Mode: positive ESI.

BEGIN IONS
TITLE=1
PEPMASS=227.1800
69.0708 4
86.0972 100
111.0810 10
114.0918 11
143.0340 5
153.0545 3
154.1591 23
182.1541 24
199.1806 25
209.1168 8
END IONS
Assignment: No formula scored well. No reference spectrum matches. Retention 28.9 min.

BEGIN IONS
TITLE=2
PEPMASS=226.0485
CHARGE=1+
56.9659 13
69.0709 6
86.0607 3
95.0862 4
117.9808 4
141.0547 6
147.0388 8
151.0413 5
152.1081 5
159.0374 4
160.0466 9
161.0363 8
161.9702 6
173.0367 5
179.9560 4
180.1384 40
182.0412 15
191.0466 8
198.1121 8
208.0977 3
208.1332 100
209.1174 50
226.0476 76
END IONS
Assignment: By mass alone: 69.0709 C5H9+. No formula scored well. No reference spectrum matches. Retention 29.1 min.

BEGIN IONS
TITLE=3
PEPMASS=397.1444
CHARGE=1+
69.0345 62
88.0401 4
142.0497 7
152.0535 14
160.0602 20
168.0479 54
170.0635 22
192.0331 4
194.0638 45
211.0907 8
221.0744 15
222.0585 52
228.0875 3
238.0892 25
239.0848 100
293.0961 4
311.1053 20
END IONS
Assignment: Ion C18H25N2O6S+, likely [M+H]+ of C18H24N2O6S; structure open. Estimated probability 0.82. Retention 29.1 min.
Peaks: m/z 69.0345 C4H5O+; m/z 88.0401 C3H6NO2+; m/z 142.0497 C6H8NO3+; m/z 152.0535 C8H10NS+; m/z 160.0602 C6H10NO4+; m/z 168.0479 C8H10NOS+; m/z 170.0635 C8H12NOS+; m/z 194.0638 C10H12NOS+; m/z 211.0907 C10H15N2OS+ (C8H10O5 lost); m/z 221.0744 C11H13N2OS+ (C7H12O5 lost); m/z 222.0585 C11H12NO2S+ (C7H13NO4 lost); m/z 238.0892 C12H16NO2S+ (C6H9NO4 lost); m/z 239.0848 C11H15N2O2S+ (C7H10O4 lost)

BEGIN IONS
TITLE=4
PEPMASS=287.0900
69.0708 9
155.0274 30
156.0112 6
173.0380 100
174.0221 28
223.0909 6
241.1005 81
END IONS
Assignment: By mass alone: 69.0708 C5H9+. Candidate ion formulas, none certain: C12H19N2O2S2+ (83% of fragment height). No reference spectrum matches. Retention 29.2 min.

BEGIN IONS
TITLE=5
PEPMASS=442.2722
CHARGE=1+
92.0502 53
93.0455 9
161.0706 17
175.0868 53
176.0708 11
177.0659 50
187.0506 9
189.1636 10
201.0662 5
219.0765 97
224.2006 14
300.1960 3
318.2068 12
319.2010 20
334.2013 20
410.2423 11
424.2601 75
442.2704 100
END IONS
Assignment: Ion formula probably C25H36N3O4+. Estimated probability 0.81. Retention 29.2 min.
Peaks: m/z 92.0502 C6H6N+; m/z 93.0455 C5H5N2+; m/z 161.0706 C9H9N2O+; m/z 175.0868 C10H11N2O+; m/z 176.0708 C10H10NO2+; m/z 177.0659 C9H9N2O2+; m/z 187.0506 C10H7N2O2+; m/z 189.1636 C14H21+; m/z 201.0662 C11H9N2O2+; m/z 219.0765 C11H11N2O3+; m/z 224.2006 C14H26NO+; m/z 318.2068 C19H28NO3+ (C6H8N2O lost); m/z 319.2010 C18H27N2O3+ (C7H9NO lost); m/z 334.2013 C19H28NO4+ (C6H8N2 lost); m/z 424.2601 C25H34N3O3+ (H2O lost); m/z 442.2704 C25H36N3O4+ (precursor)

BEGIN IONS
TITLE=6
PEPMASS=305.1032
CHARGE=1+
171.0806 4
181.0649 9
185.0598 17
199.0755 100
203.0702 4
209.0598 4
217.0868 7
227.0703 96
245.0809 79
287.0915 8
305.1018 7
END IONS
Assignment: Ion C16H17O6+, likely [M+H]+ of C16H16O6; structure open. Estimated probability 0.86. Retention 29.3 min.
Possible structures for C16H16O6 [M+H]+ (probability): CC1(O)OC(CC(=O)O)CC2=Cc3cccc(O)c3C(=O)C21, p=10%; none of these, p=90%
Peaks: m/z 181.0649 C13H9O+ (C3H8O5 lost); m/z 185.0598 C12H9O2+ (C4H8O4 lost); m/z 199.0755 C13H11O2+ (C3H6O4 lost); m/z 217.0868 C13H13O3+ (C3H4O3 lost); m/z 227.0703 C14H11O3+ (C2H6O3 lost); m/z 245.0809 C14H13O4+ (C2H4O2 lost); m/z 287.0915 C16H15O5+ (H2O lost); m/z 305.1018 C16H17O6+ (precursor)

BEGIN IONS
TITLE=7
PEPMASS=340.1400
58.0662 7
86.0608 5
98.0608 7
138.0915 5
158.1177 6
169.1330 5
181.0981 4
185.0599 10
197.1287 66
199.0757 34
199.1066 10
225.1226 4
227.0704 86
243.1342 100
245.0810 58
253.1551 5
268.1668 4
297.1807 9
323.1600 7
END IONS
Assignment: Ion C16H22NO7+, likely [M+NH4]+ of C16H18O7; structure open. Estimated probability 0.93. Retention 29.4 min.
Peaks: m/z 158.1177 C8H16NO2+ (C8H6O5 lost); m/z 185.0599 C12H9O2+ (C4H13NO5 lost); m/z 199.0757 C13H11O2+ (C3H11NO5 lost); m/z 227.0704 C14H11O3+ (C2H11NO4 lost); m/z 245.0810 C14H13O4+ (C2H9NO3 lost)

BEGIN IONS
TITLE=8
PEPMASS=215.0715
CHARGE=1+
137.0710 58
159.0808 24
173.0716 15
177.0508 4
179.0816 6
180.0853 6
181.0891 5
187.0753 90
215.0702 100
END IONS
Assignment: Ion formula probably C13H11O3+. Estimated probability 0.72. Retention 29.5 min.
Peaks: m/z 159.0808 C11H11O+ (C2O2 lost); m/z 187.0753 C12H11O2+ (CO lost); m/z 215.0702 C13H11O3+ (precursor)

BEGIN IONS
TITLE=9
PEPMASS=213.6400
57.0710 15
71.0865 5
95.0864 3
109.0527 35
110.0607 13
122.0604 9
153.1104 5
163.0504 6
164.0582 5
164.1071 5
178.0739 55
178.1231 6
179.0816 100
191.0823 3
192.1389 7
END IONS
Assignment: No formula scored well. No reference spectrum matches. Retention 29.6 min.

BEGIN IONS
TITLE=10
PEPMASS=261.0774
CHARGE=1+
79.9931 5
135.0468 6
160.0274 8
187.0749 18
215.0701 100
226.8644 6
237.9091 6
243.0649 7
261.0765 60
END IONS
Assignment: Ion C14H13O5+, likely [M+H]+ of C14H12O5; structure open. Estimated probability 0.84. Retention 29.6 min.
Peaks: m/z 187.0749 C12H11O2+ (C2H2O3 lost); m/z 215.0701 C13H11O3+ (CH2O2 lost); m/z 243.0649 C14H11O4+ (H2O lost); m/z 261.0765 C14H13O5+ (precursor)

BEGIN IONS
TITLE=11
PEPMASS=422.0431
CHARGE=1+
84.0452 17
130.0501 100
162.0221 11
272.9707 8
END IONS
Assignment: By mass alone: 130.0501 C5H8NO3+, 84.0452 C4H6NO+. Candidate ion formulas, none certain: C11H20NO12S2+ (100% of fragment height). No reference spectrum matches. Retention 29.8 min.

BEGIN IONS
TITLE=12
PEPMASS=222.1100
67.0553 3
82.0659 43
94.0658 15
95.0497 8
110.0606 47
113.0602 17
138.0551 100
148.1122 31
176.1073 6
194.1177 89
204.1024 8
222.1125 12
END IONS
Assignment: By mass alone: 113.0602 C6H9O2+, 110.0606 C6H8NO+, 95.0497 C6H7O+, 94.0658 C6H8N+, 82.0659 C5H8N+. No formula scored well. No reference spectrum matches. Retention 29.8 min.

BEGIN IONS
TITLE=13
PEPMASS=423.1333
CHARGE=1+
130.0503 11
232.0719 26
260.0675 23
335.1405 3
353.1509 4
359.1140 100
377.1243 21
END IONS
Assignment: By mass alone: 130.0503 C5H8NO3+. Candidate ion formulas, none certain: C21H19N4O6+ (80% of fragment height). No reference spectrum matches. Retention 29.9 min.

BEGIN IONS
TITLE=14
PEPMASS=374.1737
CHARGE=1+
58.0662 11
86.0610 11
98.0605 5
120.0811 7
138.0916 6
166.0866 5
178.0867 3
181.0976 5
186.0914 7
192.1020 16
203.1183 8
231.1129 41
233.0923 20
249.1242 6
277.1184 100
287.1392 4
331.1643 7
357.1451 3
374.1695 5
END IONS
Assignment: Ion C19H24N3O5+, likely [M+H]+ of C19H23N3O5; structure open. Estimated probability 0.73. Retention 29.9 min.
Peaks: m/z 58.0662 C3H8N+; m/z 86.0610 C4H8NO+; m/z 98.0605 C5H8NO+; m/z 120.0811 C8H10N+; m/z 138.0916 C8H12NO+; m/z 166.0866 C9H12NO2+; m/z 181.0976 C9H13N2O2+ (C10H11NO3 lost); m/z 186.0914 C12H12NO+ (C7H12N2O4 lost); m/z 192.1020 C11H14NO2+ (C8H10N2O3 lost); m/z 203.1183 C12H15N2O+ (C7H9NO4 lost); m/z 231.1129 C13H15N2O2+ (C6H9NO3 lost); m/z 233.0923 C12H13N2O3+ (C7H11NO2 lost); m/z 249.1242 C13H17N2O3+ (C6H7NO2 lost); m/z 277.1184 C14H17N2O4+ (C5H7NO lost); m/z 331.1643 C18H23N2O4+ (HNCO lost); m/z 374.1695 C19H24N3O5+ (precursor)

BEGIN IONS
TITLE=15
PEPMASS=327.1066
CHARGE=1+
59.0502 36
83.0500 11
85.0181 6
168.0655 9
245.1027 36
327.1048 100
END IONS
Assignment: Ion formula probably C13H20NaO8+. Another ion of the same compound would help confirm this. Estimated probability 0.69. Retention 30.2 min.
Peaks: m/z 59.0502 C3H7O+; m/z 83.0500 C5H7O+; m/z 245.1027 C11H17O6+ (C2H3NaO2 lost); m/z 327.1048 C13H20NaO8+ (precursor)

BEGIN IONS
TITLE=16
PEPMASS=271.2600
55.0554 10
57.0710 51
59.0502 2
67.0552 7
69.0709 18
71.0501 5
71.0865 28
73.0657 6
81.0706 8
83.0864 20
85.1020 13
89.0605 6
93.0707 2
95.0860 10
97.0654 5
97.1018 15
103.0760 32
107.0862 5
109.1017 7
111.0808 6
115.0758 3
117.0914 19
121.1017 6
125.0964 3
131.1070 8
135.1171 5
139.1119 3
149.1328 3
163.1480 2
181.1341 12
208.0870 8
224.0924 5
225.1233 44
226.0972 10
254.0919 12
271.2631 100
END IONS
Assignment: By mass alone: 71.0865 C5H11+, 71.0501 C4H7O+, 69.0709 C5H9+, 67.0552 C5H7+, 57.0710 C4H9+. No formula scored well. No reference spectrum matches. Retention 30.3 min.

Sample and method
Sample origin: Streptomyces coelicolor
Acquired on: Diones UltiMate 3000
Preparation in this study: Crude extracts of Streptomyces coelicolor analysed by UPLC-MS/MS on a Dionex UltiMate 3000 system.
Study: Streptomyces data August 2019
MassIVE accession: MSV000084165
